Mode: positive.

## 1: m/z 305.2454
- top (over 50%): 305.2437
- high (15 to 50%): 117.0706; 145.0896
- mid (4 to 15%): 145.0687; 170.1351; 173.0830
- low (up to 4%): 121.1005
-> Composition C18H34NaO2+; not identified further. Another ion of the same compound would help confirm this. Observed at 7.7 min.

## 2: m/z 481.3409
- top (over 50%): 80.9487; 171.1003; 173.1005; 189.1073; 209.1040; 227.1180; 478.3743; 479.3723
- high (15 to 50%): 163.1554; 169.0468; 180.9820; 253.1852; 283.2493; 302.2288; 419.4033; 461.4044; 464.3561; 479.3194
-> Low-mass fragments fit 163.1554 C6H19N4O+. Formula: undetermined. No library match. Observed at 7.8 min.

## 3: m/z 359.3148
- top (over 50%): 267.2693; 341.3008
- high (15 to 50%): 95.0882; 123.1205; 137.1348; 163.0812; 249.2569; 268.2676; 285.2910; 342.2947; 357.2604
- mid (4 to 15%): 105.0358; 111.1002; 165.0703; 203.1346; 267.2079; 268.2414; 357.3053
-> Composition C21H43O4+; not identified further. Observed at 7.8 min.

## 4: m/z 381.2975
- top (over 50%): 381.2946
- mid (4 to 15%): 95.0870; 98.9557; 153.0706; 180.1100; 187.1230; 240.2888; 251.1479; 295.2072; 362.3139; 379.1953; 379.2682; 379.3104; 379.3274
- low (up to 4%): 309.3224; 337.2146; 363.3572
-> Composition C21H42NaO4+; not identified further. Another ion of the same compound would help confirm this. Observed at 7.8 min.

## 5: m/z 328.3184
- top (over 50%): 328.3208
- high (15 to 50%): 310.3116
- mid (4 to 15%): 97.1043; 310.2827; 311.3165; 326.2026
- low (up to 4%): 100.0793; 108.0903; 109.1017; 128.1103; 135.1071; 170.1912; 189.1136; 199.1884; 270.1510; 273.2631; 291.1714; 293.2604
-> Peaks explained: 310.3116 C20H40NO+, 170.1912 C11H24N+, 109.1017 C8H13+. Composition C20H42NO2+; not identified further. Observed at 7.8 min.

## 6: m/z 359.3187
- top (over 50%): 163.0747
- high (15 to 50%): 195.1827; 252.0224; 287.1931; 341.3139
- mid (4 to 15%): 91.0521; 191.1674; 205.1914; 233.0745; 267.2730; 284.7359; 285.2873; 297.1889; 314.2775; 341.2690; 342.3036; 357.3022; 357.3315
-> Composition C21H43O4+; not identified further. This scan alone may not settle the call. Some main peaks are unassigned, so the spectrum may be mixed. Observed at 7.8 min.

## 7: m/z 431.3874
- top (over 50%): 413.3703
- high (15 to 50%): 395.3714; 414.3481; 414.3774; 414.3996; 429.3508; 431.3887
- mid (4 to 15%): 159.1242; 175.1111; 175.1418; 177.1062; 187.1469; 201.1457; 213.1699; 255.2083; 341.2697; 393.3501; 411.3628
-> Assigned ions: 395.3714 C29H47+, 187.1469 C14H19+. Ion formula probably C29H51O2+. Some main peaks are unassigned, so the spectrum may be mixed. Observed at 7.9 min.

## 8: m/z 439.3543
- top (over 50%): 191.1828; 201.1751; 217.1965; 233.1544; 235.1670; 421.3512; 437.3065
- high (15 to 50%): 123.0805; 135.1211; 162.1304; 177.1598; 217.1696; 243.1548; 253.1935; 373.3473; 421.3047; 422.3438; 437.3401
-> Peaks explained: 421.3512 C30H45O+, 235.1670 C15H23O2+, 233.1544 C15H21O2+, 217.1965 C16H25+. Ion formula probably C30H47O2+. Some main peaks are unassigned, so the spectrum may be mixed. Observed at 7.9 min.

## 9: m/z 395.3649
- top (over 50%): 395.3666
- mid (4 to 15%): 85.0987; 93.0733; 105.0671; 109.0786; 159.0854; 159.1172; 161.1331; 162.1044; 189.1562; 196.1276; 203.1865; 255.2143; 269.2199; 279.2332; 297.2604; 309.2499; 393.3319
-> Ion formula probably C29H47+. This scan alone may not settle the call. Observed at 7.9 min.

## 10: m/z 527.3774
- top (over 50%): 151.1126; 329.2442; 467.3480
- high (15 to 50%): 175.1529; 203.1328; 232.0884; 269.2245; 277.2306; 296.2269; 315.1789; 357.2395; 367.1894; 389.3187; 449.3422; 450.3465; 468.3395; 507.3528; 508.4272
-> Ion formula probably C33H51O5+. This scan alone may not settle the call. Some main peaks are unassigned, so the spectrum may be mixed. Observed at 7.9 min.

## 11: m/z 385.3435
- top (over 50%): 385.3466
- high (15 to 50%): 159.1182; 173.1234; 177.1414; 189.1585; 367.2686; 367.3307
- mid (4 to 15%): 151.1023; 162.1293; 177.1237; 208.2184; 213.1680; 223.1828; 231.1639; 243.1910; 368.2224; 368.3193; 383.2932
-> Composition C27H45O+; not identified further. This scan alone may not settle the call. Observed at 8.0 min.

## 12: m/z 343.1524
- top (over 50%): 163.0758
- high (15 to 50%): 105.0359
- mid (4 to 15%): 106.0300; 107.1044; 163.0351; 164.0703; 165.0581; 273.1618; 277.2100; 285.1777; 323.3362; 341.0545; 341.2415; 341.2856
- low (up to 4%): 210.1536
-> Tentatively Di(propylene glycol) dibenzoate, CC(COCC(C)OC(=O)c1ccccc1)OC(=O)c1ccccc1 (C20H22O5, [M+H]+). This scan alone may not settle the call. Confidence 0.67. Observed at 8.0 min.
Possible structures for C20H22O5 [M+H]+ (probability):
- Di(propylene glycol) dibenzoate, CC(COCC(C)OC(=O)c1ccccc1)OC(=O)c1ccccc1 0.67
- 3-(3-benzoyloxypropoxy)propyl benzoate, O=C(OCCCOCCCOC(=O)c1ccccc1)c1ccccc1 0.09
- 2-(2-benzoyloxypropoxy)propyl benzoate, CC(COC(=O)c1ccccc1)OCC(C)OC(=O)c1ccccc1 0.07
- not listed 0.17

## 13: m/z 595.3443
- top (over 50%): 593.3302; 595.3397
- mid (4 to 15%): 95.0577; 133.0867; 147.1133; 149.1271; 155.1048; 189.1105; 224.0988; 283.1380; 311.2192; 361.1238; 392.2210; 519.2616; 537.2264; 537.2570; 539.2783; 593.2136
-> Ion formula probably C30H52NaO10+. Another ion of the same compound would help confirm this. Observed at 8.0 min.

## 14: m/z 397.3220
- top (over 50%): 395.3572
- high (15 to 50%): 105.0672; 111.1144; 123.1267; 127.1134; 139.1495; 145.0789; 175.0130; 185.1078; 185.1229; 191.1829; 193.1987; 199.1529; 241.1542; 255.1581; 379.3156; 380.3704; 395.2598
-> Mass differences fit H2O to 379.3156. Low-mass fragments fit 139.1495 C10H19+, 127.1134 C8H15O+. Formula: undetermined. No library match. Observed at 8.0 min.

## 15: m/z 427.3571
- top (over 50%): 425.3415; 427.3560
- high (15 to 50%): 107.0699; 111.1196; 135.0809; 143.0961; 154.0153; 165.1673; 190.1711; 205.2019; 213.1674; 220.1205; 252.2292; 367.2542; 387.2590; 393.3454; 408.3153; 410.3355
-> Ion formula probably C29H47O2+. This scan alone may not settle the call. Some main peaks are unassigned, so the spectrum may be mixed. Observed at 8.0 min.

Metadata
Species: Homo sapiens
Acquired on: maXis
Sample metadata: material: skin swab; clinical group: deceased; method: reverse phase C18, positive ESI, maXis II; extract: 80% methanol; treatment: decomposition of donor body outdoors
Study: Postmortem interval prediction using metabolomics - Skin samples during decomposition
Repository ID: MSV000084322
